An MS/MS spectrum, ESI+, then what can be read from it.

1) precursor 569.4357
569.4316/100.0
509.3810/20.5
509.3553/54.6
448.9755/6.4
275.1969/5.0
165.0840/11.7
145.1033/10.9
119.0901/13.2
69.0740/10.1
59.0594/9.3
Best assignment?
By mass alone: 59.0594 C2H7N2+. Retention 5.8 min.

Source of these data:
Sample origin: Homo sapiens
Clinical group: treatment-resistant depression
Method: QTOF positive mode
Material: blood plasma
Time: about 3 weeks, before tenth ECT
Treatment: electroconvulsive therapy
Study: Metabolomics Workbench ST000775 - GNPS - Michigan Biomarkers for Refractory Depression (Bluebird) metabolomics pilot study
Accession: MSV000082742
